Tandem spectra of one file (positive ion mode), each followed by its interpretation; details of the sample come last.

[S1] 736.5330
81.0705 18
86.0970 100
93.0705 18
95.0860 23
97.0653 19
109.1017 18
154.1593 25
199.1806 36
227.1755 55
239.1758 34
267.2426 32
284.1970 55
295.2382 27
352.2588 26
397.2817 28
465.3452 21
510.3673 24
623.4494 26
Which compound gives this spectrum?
C38H70N7O7+; most likely C38H69N7O7 as [M+H]+. No structure assigned. Class: Carboxylic acids and derivatives. (p = 0.89). Eluted at 607 s.
Fragment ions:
81.0705 C6H9+
86.0970 C5H12N+
93.0705 C7H9+
95.0860 C7H11+
97.0653 C6H9O+
109.1017 C8H13+
154.1593 C10H20N+
199.1806 C11H23N2O+
227.1755 C12H23N2O2+
239.1758 C13H23N2O2+
284.1970 C14H26N3O3+
295.2382 C17H31N2O2+
352.2588 C17H32N6O2+•
397.2817 C20H37N4O4+
465.3452 C25H45N4O4+
623.4494 C32H59N6O6+

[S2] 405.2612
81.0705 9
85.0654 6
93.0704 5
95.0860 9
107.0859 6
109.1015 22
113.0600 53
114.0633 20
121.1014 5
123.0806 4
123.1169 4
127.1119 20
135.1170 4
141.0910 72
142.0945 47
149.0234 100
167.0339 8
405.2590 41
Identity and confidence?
Ion formula probably C22H38NaO5+. Another ion of the same compound would help confirm this. (p = 0.67). Eluted at 625 s.
Fragment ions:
81.0705 C6H9+
85.0654 C5H9O+
93.0704 C7H9+
95.0860 C7H11+
107.0859 C8H11+
109.1015 C8H13+
113.0600 C6H9O2+
123.1169 C9H15+
127.1119 C8H15O+
141.0910 C8H13O2+
149.0234 C8H5O3+
167.0339 C8H7O4+
405.2590 C22H38NaO5+ precursor

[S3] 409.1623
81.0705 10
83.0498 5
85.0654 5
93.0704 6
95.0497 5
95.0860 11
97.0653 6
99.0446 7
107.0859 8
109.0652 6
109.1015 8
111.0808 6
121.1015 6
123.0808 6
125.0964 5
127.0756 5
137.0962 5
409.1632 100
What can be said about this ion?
C22H26NaO6+; most likely C22H26O6 as [M+Na]+. No structure assigned. Another ion of the same compound would help confirm this. (p = 0.84). Eluted at 539 s.
Fragment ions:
81.0705 C6H9+
83.0498 C5H7O+
85.0654 C5H9O+
93.0704 C7H9+
95.0497 C6H7O+
95.0860 C7H11+
97.0653 C6H9O+
99.0446 C5H7O2+
107.0859 C8H11+
109.0652 C7H9O+
109.1015 C8H13+
111.0808 C7H11O+
125.0964 C8H13O+
127.0756 C7H11O2+
409.1632 C22H26NaO6+ precursor

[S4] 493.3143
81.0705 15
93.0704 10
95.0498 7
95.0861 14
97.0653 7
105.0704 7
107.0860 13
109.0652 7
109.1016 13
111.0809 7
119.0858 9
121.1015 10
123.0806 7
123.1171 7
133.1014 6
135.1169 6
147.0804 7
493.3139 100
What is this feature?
Ion formula probably C26H46NaO7+. Another ion of the same compound would help confirm this. (p = 0.70). Eluted at 622 s.
Fragment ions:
81.0705 C6H9+
93.0704 C7H9+
95.0498 C6H7O+
95.0861 C7H11+
97.0653 C6H9O+
105.0704 C8H9+
107.0860 C8H11+
109.0652 C7H9O+
109.1016 C8H13+
111.0809 C7H11O+
119.0858 C9H11+
123.1171 C9H15+
147.0804 C10H11O+
493.3139 C26H46NaO7+ precursor

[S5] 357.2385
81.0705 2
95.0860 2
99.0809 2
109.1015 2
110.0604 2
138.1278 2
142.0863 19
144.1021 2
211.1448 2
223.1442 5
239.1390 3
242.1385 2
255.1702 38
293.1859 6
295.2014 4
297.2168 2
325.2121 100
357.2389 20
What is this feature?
C18H33N2O5+; most likely C18H32N2O5 as [M+H]+. No structure assigned. (p = 0.89). Eluted at 584 s.
Fragment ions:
142.0863 C7H12NO2+
223.1442 C12H19N2O2+
255.1702 C13H23N2O3+
293.1859 C16H25N2O3+ loss of C2H8O2
325.2121 C17H29N2O4+ loss of CH4O
357.2389 C18H33N2O5+ precursor

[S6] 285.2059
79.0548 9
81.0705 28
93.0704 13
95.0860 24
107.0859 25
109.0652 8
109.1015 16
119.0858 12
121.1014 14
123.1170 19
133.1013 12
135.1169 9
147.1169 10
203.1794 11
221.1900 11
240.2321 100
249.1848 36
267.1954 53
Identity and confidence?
The ion is C16H29O4+. (p = 1.00). Eluted at 536 s.
Fragment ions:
79.0548 C6H7+
81.0705 C6H9+
93.0704 C7H9+
95.0860 C7H11+
107.0859 C8H11+
109.0652 C7H9O+
109.1015 C8H13+
119.0858 C9H11+
123.1170 C9H15+
203.1794 C15H23+ loss of CH6O4
221.1900 C15H25O+ loss of CH2O2 + H2O
249.1848 C16H25O2+ loss of 2 H2O
267.1954 C16H27O3+ loss of H2O

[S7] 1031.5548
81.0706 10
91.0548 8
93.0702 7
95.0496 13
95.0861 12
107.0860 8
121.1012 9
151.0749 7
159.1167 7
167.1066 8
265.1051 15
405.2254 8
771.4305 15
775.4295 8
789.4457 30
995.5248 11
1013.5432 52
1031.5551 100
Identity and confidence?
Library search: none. Formula: undetermined. By mass alone: 159.1167 C12H15+, 107.0860 C8H11+, 95.0861 C7H11+, 95.0496 C6H7O+, 93.0702 C7H9+, 91.0548 C7H7+. Eluted at 599 s.

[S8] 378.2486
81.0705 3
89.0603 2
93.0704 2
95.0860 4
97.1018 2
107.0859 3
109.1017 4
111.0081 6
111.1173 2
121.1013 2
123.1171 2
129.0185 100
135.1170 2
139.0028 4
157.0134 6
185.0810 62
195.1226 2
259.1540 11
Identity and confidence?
[M+NH4]+ of C18H32O7; best candidate, uncertain: Tributyl citrate, CCCCOC(=O)CC(O)(CC(=O)OCCCC)C(=O)OCCCC. (p = 0.70). Eluted at 632 s.
Fragment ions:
111.0081 C5H3O3+
129.0185 C5H5O4+
157.0134 C6H5O5+
185.0810 C9H13O4+
259.1540 C13H23O5+
Structure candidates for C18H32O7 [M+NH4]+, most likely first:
Tributyl citrate, CCCCOC(=O)CC(O)(CC(=O)OCCCC)C(=O)OCCCC (0.70)
tris(2-methylpropyl) 2-hydroxypropane-1,2,3-tricarboxylate, CC(C)COC(=O)CC(O)(CC(=O)OCC(C)C)C(=O)OCC(C)C (0.05)
dibutyl 2-(1-butylperoxyethenyl)-2-hydroxybutanedioate, C=C(OOCCCC)C(O)(CC(=O)OCCCC)C(=O)OCCCC (0.03)
not listed (0.22)

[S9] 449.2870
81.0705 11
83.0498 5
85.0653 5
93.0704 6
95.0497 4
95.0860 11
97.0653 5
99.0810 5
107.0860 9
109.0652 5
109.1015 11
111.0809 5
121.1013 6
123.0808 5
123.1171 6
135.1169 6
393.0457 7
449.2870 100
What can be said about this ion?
Ion formula probably C24H42NaO6+. Another ion of the same compound would help confirm this. (p = 0.53). Eluted at 623 s.
Fragment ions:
81.0705 C6H9+
83.0498 C5H7O+
85.0653 C5H9O+
93.0704 C7H9+
95.0497 C6H7O+
95.0860 C7H11+
97.0653 C6H9O+
99.0810 C6H11O+
107.0860 C8H11+
109.0652 C7H9O+
109.1015 C8H13+
111.0809 C7H11O+
123.1171 C9H15+
449.2870 C24H42NaO6+ precursor

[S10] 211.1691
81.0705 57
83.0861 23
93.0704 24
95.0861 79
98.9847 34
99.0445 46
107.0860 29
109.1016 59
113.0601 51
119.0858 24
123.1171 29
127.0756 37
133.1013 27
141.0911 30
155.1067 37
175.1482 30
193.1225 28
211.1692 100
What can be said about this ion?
C13H23O2+; most likely C13H22O2 as [M+H]+. No structure assigned. (p = 0.84). Eluted at 614 s.
Fragment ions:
81.0705 C6H9+
83.0861 C6H11+
93.0704 C7H9+
95.0861 C7H11+
99.0445 C5H7O2+
107.0860 C8H11+
109.1016 C8H13+
113.0601 C6H9O2+ loss of C7H14
123.1171 C9H15+ loss of C4H8O2
127.0756 C7H11O2+ loss of C6H12
141.0911 C8H13O2+ loss of C5H10
155.1067 C9H15O2+ loss of C4H8
175.1482 C13H19+ loss of 2 H2O
211.1692 C13H23O2+ precursor
Structure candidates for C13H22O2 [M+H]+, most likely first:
prop-2-ynyl decanoate, C#CCOC(=O)CCCCCCCCC (0.06)
5-nonyl-3H-furan-2-one, CCCCCCCCCC1=CCC(=O)O1 (0.04)
10-methyldodec-3-en-4-olide, CCC(C)CCCCCC1=CCC(=O)O1 (0.03)
not listed (0.87)

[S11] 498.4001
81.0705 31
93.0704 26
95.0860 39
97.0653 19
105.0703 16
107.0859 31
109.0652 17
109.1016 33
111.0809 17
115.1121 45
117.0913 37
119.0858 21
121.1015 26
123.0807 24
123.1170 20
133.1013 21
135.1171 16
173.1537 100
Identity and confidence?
C25H56NO8+; most likely C25H52O8 as [M+NH4]+. No structure assigned. This scan alone may not settle the call. (p = 0.90). Eluted at 619 s.
Fragment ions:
81.0705 C6H9+
93.0704 C7H9+
95.0860 C7H11+
97.0653 C6H9O+
105.0703 C8H9+
107.0859 C8H11+
109.0652 C7H9O+
109.1016 C8H13+
111.0809 C7H11O+
115.1121 C7H15O+
117.0913 C6H13O2+
119.0858 C9H11+
123.1170 C9H15+
173.1537 C10H21O2+
Structure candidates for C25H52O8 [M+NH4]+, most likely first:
CCCCOCC(C)OCC(C)OCC(C)OCC(C)OCC(C)OCC(C)OCC(C)O (0.24)
CC(C)COC(C)COC(C)COC(C)COC(C)COC(C)COC(C)COC(C)CO (0.04)
CCCCOC(C)COC(C)COC(C)COC(C)COC(C)COC(C)COC(C)CO (0.03)
not listed (0.69)

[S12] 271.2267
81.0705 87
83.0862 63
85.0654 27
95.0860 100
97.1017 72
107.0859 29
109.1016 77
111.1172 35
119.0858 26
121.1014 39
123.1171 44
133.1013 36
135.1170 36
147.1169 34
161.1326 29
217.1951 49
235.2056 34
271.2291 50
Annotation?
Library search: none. Formula: undetermined. Neutral losses: 2 H2O to 235.2056, 3 H2O to 217.1951. By mass alone: 123.1171 C9H15+, 111.1172 C8H15+, 109.1016 C8H13+, 97.1017 C7H13+, 95.0860 C7H11+, 85.0654 C5H9O+, 83.0862 C6H11+. Eluted at 615 s.

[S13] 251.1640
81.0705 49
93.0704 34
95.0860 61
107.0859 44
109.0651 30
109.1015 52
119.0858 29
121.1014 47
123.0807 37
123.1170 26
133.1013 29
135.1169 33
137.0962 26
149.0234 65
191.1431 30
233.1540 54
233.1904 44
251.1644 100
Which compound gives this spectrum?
The ion is C15H23O3+. (p = 1.00). Eluted at 602 s.
Fragment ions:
81.0705 C6H9+
93.0704 C7H9+
95.0860 C7H11+
107.0859 C8H11+
109.0651 C7H9O+
109.1015 C8H13+
119.0858 C9H11+
123.1170 C9H15+
191.1431 C13H19O+ loss of C2H4O2
233.1540 C15H21O2+ loss of H2O
251.1644 C15H23O3+ precursor

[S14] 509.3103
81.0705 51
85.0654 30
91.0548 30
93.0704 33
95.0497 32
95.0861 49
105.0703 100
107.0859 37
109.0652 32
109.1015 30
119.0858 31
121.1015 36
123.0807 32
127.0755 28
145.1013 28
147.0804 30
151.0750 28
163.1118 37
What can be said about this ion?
Ion formula probably C28H45O8+. (p = 0.79). Eluted at 609 s.
Fragment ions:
81.0705 C6H9+
85.0654 C5H9O+
91.0548 C7H7+
93.0704 C7H9+
95.0497 C6H7O+
95.0861 C7H11+
105.0703 C8H9+
107.0859 C8H11+
109.0652 C7H9O+
109.1015 C8H13+
119.0858 C9H11+
127.0755 C7H11O2+
145.1013 C11H13+
147.0804 C10H11O+
151.0750 C9H11O2+
163.1118 C11H15O+

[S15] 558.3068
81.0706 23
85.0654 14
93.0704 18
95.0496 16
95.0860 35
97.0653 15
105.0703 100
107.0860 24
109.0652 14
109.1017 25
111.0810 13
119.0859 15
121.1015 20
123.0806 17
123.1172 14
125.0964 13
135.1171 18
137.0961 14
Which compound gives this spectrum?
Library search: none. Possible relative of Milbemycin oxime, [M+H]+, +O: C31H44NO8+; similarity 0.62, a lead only. Formula candidates: C31H44NO8+ 0.35. By mass alone: 125.0964 C8H13O+, 123.1172 C9H15+, 119.0859 C9H11+, 111.0810 C7H11O+, 109.1017 C8H13+, 109.0652 C7H9O+, 107.0860 C8H11+, 105.0703 C8H9+, 97.0653 C6H9O+, 95.0860 C7H11+, 95.0496 C6H7O+, 93.0704 C7H9+. Eluted at 629 s.

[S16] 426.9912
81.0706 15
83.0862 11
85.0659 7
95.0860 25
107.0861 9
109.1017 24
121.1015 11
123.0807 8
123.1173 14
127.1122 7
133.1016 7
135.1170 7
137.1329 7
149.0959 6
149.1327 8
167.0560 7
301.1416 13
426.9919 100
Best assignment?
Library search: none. Formula: undetermined. By mass alone: 149.1327 C11H17+, 137.1329 C10H17+, 127.1122 C8H15O+, 123.1173 C9H15+, 109.1017 C8H13+, 107.0861 C8H11+, 95.0860 C7H11+. Eluted at 663 s.

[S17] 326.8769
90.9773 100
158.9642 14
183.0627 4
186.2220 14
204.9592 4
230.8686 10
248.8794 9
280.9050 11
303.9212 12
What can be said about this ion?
Likely salt cluster ion: C2H6O6Cl2Na4K+. (p = 0.97). Eluted at 784 s.

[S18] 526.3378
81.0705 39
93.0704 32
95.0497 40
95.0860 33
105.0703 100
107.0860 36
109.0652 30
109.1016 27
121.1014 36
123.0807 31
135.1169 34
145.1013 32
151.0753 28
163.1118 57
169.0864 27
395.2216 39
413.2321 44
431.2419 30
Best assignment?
C28H48NO8+; most likely C28H44O8 as [M+NH4]+. No structure assigned. (p = 0.79). Eluted at 610 s.
Fragment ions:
81.0705 C6H9+
93.0704 C7H9+
95.0497 C6H7O+
95.0860 C7H11+
105.0703 C8H9+
107.0860 C8H11+
109.0652 C7H9O+
109.1016 C8H13+
145.1013 C11H13+
151.0753 C9H11O2+
163.1118 C11H15O+
169.0864 C9H13O3+
395.2216 C25H31O4+
413.2321 C25H33O5+

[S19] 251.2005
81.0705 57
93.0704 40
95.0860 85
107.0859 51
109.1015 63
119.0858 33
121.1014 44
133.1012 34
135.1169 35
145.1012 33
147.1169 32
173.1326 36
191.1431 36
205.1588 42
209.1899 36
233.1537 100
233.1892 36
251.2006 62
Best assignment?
The ion is C16H27O2+. (p = 1.00). Eluted at 524 s.
Fragment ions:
81.0705 C6H9+
93.0704 C7H9+
95.0860 C7H11+
107.0859 C8H11+
109.1015 C8H13+
119.0858 C9H11+
173.1326 C13H17+ loss of C3H10O2
191.1431 C13H19O+ loss of C3H8O
205.1588 C14H21O+ loss of C2H6O
209.1899 C14H25O+ loss of C2H2O
251.2006 C16H27O2+ precursor

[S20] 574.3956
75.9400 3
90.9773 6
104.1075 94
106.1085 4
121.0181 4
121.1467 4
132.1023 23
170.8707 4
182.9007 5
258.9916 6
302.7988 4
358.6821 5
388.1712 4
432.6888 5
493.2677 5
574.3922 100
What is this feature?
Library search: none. Formula: undetermined. By mass alone: 132.1023 C6H14NO2+, 104.1075 C5H14NO+. Eluted at 784 s.

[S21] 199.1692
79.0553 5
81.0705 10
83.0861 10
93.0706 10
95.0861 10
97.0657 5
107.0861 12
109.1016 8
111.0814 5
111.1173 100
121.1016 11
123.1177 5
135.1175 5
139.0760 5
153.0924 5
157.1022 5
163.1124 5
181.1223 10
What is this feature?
C12H23O2+; most likely C12H22O2 as [M+H]+. No structure assigned. (p = 0.74). Eluted at 658 s.
Fragment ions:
79.0553 C6H7+
81.0705 C6H9+
83.0861 C6H11+
93.0706 C7H9+
95.0861 C7H11+
97.0657 C6H9O+
107.0861 C8H11+ loss of C4H12O2
109.1016 C8H13+ loss of C4H10O2
111.0814 C7H11O+ loss of C5H12O
111.1173 C8H15+ loss of C4H8O2
123.1177 C9H15+ loss of C3H8O2

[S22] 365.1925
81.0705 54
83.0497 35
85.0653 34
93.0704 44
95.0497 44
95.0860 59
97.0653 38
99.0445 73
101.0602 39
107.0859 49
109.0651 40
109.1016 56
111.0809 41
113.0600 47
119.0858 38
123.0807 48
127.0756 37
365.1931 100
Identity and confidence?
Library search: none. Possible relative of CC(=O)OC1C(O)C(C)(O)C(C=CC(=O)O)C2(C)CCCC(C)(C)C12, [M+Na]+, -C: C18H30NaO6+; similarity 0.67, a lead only. Formula candidates: C16H33N2O3S2+ 0.11. By mass alone: 127.0756 C7H11O2+, 119.0858 C9H11+, 113.0600 C6H9O2+, 111.0809 C7H11O+, 109.1016 C8H13+, 109.0651 C7H9O+, 107.0859 C8H11+, 101.0602 C5H9O2+, 99.0445 C5H7O2+, 97.0653 C6H9O+, 95.0860 C7H11+, 95.0497 C6H7O+, 93.0704 C7H9+, 85.0653 C5H9O+, 83.0497 C5H7O+. Eluted at 542 s.

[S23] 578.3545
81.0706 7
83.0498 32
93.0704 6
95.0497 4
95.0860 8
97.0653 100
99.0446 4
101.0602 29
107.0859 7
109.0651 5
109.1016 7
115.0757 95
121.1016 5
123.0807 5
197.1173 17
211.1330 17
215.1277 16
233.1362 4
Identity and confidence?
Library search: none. Formula: undetermined. By mass alone: 115.0757 C6H11O2+, 109.1016 C8H13+, 107.0859 C8H11+, 101.0602 C5H9O2+, 97.0653 C6H9O+, 95.0860 C7H11+, 93.0704 C7H9+. Eluted at 608 s.

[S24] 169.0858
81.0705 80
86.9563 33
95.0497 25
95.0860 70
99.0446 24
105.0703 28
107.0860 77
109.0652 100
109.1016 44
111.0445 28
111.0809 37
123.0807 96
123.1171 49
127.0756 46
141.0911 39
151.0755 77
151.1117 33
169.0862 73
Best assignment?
C9H13O3+; most likely C9H12O3 as [M+H]+. No structure assigned. (p = 0.75). Eluted at 799 s.
Fragment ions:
81.0705 C6H9+ loss of C3H4O3
95.0497 C6H7O+ loss of C3H6O2
95.0860 C7H11+ loss of C2H2O3
99.0446 C5H7O2+ loss of C4H6O
105.0703 C8H9+ loss of CH2O2 + H2O
107.0860 C8H11+ loss of CH2O3
109.0652 C7H9O+ loss of C2H4O2
111.0445 C6H7O2+ loss of C3H6O
111.0809 C7H11O+ loss of C2H2O2
127.0756 C7H11O2+ loss of C2H2O
141.0911 C8H13O2+ loss of CO
151.0755 C9H11O2+ loss of H2O
169.0862 C9H13O3+ precursor

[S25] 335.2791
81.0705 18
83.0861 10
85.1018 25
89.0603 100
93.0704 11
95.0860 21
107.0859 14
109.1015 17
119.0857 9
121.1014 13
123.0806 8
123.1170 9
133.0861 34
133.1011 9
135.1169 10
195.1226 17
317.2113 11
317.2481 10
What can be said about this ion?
C18H39O5+; most likely C18H38O5 as [M+H]+. No structure assigned. Class: Organooxygen compounds. This scan alone may not settle the call. (p = 0.91). Eluted at 620 s.
Fragment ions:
81.0705 C6H9+
83.0861 C6H11+
85.1018 C6H13+
93.0704 C7H9+
95.0860 C7H11+
107.0859 C8H11+
109.1015 C8H13+
119.0857 C9H11+
123.1170 C9H15+
195.1226 C8H19O5+
Structure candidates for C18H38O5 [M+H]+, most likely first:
2-[2-[2-(2-decoxyethoxy)ethoxy]ethoxy]ethanol, CCCCCCCCCCOCCOCCOCCOCCO (0.30)
2-[2-[2-[2-(3-methylnonoxy)ethoxy]ethoxy]ethoxy]ethanol, CCCCCCC(C)CCOCCOCCOCCOCCO (0.07)
2-[2-[2-[2-(8-methylnonoxy)ethoxy]ethoxy]ethoxy]ethanol, CC(C)CCCCCCCOCCOCCOCCOCCO (0.05)
2-[2-[2-[2-(7-methylnonoxy)ethoxy]ethoxy]ethoxy]ethanol, CCC(C)CCCCCCOCCOCCOCCOCCO (0.03)
not listed (0.55)

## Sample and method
Species named by the depositors: Lingulodinium
MS platform: Q Exactive
Preparation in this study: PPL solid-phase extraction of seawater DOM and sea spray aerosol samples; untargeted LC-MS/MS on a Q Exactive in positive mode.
Method: positive mode
Material: sea spray aerosol (PPL extracted)
Setting: coastal pier, red tide bloom
Dataset: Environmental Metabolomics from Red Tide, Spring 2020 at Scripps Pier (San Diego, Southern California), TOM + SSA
